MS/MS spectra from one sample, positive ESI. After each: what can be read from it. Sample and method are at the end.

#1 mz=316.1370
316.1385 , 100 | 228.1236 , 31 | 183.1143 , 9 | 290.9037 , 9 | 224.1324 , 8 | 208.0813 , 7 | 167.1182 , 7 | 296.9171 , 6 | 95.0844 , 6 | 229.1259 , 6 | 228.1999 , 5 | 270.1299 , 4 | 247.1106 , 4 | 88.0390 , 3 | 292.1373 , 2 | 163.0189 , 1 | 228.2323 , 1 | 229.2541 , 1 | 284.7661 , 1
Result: Neutral losses: CH2O2 to 270.1299. Small ions: 88.0390 C3H6NO2+. Elutes at 0.8 min.

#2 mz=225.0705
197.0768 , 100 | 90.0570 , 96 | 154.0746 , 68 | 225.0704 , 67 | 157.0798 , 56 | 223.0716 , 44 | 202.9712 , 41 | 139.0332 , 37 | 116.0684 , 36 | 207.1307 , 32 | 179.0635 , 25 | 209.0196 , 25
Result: Neutral losses: CO to 197.0768, CH2O2 to 179.0635. Elutes at 1.0 min.

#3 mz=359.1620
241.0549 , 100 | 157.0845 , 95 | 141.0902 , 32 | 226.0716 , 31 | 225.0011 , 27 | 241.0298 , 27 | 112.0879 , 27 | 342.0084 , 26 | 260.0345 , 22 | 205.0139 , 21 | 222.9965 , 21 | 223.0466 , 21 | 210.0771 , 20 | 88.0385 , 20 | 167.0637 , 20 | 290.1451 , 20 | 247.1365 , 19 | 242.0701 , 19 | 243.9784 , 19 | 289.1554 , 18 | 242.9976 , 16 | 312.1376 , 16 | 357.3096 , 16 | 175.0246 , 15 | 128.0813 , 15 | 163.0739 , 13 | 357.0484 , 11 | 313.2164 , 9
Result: Formula candidates: C19H23N2O5+, score 0.09. Small ions: 88.0385 C3H6NO2+. Elutes at 1.1 min.

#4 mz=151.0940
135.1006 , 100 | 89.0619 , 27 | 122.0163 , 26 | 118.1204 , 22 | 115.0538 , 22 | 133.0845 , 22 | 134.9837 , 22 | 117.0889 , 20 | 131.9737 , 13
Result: Neutral losses: H2O to 133.0845. Small ions: 135.1006 C6H15O3+. Elutes at 1.6 min.

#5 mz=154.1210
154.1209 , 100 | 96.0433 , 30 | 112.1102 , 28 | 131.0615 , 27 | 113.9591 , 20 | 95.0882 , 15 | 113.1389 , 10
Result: Best ion formula, uncertain: C9H16NO+. Possibly formed in the source. Elutes at 2.1 min.

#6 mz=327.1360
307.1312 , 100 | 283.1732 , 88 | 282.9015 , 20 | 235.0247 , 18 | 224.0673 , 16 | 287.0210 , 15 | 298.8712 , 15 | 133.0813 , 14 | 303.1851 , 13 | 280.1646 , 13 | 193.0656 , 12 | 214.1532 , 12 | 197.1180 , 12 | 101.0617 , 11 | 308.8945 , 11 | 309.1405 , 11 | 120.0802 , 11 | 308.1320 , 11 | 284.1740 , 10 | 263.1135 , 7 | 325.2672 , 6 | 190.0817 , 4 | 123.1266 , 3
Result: Neutral losses: HF to 307.1312. Small ions: 101.0617 C5H9O2+. Elutes at 2.1 min.

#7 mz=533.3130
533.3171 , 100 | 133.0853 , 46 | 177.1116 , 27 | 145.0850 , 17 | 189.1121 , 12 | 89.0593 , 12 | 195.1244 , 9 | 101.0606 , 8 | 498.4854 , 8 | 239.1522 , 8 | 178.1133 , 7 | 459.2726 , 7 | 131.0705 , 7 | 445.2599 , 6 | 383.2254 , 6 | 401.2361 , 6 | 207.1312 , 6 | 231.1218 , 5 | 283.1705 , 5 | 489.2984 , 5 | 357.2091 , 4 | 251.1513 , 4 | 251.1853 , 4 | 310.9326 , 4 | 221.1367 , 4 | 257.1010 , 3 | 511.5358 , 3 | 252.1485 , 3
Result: Ion C23H49O13+, likely [M+H]+ of C23H48O13; structure open. Confidence 0.76. Elutes at 2.7 min.
Peak assignments: 89.0593 = C4H9O2+; 101.0606 = C5H9O2+; 131.0705 = C6H11O3+; 133.0853 = C6H13O3+; 145.0850 = C7H13O3+; 177.1116 = C8H17O4+; 189.1121 = C9H17O4+; 195.1244 = C8H19O5+; 221.1367 = C10H21O5+; 231.1218 = C11H19O5+; 251.1513 = C11H23O6+; 251.1853 = C12H27O5+; 257.1010 = C12H17O6+; 283.1705 = C19H23O2+; 357.2091 = C15H33O9+; 383.2254 = C17H35O9+; 401.2361 = C17H37O10+; 445.2599 = C19H41O11+; 533.3171 = C23H49O13+ precursor
Possible structures for C23H48O13 [M+H]+ (probability): OCCOCCOCCOCCOCCOCC(O)COCCOCCOCCOCCOCCO (in silico), p=0.05; OCCOCCOCCOCCOCCOCCOCC(O)COCCOCCOCCOCCO (in silico), p=0.03; OCCOCCOCCOCC(COCCOCCO)(COCCOCCO)COCCOCCO, p=0.03; other, p=0.89

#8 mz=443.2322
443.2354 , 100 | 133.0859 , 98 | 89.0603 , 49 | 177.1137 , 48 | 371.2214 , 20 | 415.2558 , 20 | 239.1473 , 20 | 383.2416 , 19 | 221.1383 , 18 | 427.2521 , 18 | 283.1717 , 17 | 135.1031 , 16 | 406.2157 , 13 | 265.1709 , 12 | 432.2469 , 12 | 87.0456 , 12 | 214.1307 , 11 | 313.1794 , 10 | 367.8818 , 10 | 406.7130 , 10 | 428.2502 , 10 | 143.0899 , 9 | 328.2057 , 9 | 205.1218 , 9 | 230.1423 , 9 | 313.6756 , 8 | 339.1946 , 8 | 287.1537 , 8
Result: Small ions: 89.0603 C4H9O2+, 87.0456 C4H7O2+. Possible markers: 89.0603 (polyethylene glycol unit). Elutes at 3.2 min.

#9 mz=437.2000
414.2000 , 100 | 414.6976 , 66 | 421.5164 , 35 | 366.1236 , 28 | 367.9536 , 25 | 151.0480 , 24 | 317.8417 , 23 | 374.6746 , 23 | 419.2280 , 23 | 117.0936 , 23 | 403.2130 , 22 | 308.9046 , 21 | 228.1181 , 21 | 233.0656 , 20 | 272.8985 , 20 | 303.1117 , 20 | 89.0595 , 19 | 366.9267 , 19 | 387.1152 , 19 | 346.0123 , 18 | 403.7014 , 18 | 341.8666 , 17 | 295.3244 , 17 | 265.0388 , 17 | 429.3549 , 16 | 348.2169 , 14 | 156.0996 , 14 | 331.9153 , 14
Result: Neutral losses: H2S to 403.2130. Small ions: 89.0595 C4H9O2+. Possible markers: 89.0595 (polyethylene glycol unit). Elutes at 3.2 min.

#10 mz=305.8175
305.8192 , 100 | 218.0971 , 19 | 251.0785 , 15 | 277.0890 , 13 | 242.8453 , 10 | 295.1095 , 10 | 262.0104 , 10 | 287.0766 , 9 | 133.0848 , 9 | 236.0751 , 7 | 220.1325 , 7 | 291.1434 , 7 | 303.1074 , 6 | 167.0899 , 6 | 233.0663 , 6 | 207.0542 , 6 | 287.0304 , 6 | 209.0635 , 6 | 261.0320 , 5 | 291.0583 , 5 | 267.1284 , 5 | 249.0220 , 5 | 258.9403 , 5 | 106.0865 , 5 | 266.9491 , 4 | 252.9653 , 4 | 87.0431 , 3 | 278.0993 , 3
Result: Small ions: 87.0431 C4H7O2+. Elutes at 3.3 min.

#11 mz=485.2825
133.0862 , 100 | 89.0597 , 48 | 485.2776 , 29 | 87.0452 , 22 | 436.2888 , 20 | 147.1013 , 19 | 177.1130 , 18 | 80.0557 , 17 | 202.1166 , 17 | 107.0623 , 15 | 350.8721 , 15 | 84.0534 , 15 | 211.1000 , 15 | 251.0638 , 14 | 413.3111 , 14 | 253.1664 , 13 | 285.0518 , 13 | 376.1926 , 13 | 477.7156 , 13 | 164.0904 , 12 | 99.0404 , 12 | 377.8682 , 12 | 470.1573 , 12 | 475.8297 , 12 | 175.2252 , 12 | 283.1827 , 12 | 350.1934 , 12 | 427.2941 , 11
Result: Small ions: 89.0597 C4H9O2+, 87.0452 C4H7O2+. Possible markers: 89.0597 (polyethylene glycol unit). Elutes at 4.3 min.

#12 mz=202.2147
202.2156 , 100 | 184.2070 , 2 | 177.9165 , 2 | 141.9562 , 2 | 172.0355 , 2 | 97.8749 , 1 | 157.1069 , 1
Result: Best ion formula, uncertain: C12H28NO+. A better scan would help confirm this. Elutes at 4.3 min.

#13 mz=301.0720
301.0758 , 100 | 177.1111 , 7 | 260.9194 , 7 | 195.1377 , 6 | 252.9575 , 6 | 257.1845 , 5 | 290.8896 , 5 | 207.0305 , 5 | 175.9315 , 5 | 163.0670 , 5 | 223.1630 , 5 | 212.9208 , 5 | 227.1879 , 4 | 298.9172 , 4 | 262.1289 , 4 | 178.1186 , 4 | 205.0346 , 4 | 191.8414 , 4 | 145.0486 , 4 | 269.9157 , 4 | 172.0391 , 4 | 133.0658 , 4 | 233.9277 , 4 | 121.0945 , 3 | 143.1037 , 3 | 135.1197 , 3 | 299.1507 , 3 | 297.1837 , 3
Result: Best ion formula, uncertain: C18H15NaOP+. Another ion of the same compound would help confirm this. Elutes at 4.5 min.

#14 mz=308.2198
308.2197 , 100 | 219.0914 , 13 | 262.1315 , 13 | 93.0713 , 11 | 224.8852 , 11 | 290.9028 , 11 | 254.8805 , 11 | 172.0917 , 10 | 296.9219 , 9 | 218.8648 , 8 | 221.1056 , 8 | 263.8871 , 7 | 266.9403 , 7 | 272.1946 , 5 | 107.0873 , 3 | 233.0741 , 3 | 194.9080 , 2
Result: Small ions: 107.0873 C8H11+, 93.0713 C7H9+. Elutes at 4.7 min.

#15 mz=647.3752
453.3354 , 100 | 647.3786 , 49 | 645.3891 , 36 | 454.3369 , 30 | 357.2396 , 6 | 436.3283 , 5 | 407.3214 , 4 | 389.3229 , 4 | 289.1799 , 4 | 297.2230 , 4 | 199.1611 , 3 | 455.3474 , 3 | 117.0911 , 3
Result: Ion C36H55O10+, likely [M+H]+ of C36H54O10; structure open. Confidence 0.78. Elutes at 5.1 min.
Peak assignments: 357.2396 = C23H33O3+; 453.3354 = C30H45O3+; 647.3786 = C36H55O10+ precursor
Possible structures for C36H54O10 [M+H]+ (probability): CC1(C(=O)O)CCC2(C)CCC3(C)C(=CC(=O)C4C5(C)CCC(OC6OC(C(=O)O)C(O)C(O)C6O)C(C)(C)C5CCC43C)C2C1, p=0.19; other, p=0.81

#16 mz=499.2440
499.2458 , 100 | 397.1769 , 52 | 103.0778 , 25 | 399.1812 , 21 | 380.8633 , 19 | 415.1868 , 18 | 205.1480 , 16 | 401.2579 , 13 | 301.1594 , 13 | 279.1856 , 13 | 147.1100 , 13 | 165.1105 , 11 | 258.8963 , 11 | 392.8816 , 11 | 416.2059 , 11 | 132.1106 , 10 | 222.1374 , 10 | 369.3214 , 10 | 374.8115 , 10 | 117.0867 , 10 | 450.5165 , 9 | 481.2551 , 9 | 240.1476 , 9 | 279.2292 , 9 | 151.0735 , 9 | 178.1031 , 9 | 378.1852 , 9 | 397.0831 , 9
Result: Best ion formula, uncertain: C27H37FNaO6+. Another ion of the same compound would help confirm this. Elutes at 5.3 min.

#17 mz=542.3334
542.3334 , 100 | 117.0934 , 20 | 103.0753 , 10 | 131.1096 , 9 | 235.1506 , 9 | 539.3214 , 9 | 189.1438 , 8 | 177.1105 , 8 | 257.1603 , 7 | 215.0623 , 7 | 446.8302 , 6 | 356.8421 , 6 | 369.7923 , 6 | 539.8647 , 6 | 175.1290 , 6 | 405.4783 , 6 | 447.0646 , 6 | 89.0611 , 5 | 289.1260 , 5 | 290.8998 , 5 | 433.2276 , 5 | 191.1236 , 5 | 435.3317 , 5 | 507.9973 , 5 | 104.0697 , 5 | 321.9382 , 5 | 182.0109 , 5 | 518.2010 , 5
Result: Small ions: 104.0697 C4H10NO2+, 89.0611 C4H9O2+. Possible markers: 89.0611 (polyethylene glycol unit). Elutes at 5.3 min.

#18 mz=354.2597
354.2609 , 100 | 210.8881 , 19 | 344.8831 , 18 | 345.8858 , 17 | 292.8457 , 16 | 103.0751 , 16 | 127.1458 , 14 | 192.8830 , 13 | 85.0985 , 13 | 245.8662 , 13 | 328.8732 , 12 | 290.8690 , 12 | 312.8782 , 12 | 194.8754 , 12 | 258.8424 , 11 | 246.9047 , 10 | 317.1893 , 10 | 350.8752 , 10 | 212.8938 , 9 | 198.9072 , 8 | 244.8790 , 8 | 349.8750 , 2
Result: The ion is C18H37NNaO4+. Another ion of the same compound would help confirm this. Some main peaks are unassigned, so the spectrum may be mixed. Elutes at 5.4 min.

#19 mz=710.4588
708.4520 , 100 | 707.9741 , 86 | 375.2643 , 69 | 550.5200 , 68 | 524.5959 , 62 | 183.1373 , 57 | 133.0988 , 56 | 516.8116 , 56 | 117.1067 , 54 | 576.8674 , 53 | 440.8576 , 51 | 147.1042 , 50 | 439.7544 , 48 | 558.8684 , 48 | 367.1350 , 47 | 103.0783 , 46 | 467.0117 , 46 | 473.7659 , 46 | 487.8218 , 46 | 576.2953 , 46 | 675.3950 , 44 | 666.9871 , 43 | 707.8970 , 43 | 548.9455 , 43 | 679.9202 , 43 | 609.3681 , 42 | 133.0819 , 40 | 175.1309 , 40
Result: Best ion formula, uncertain: C31H68NO16+. A better scan would help confirm this. Some main peaks are unassigned, so the spectrum may be mixed. Elutes at 5.7 min.

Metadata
Sample origin: Homo sapiens
Acquired on: maXis
Study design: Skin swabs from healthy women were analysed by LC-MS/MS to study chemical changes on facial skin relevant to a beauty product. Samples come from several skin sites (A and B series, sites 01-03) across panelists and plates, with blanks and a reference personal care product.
Sample: clinical group: healthy; method: C18 reverse phase, ESI positive, maXis; extract: ethanol-water 1:1; material: facial skin swab
Project: Shiseido skin samples
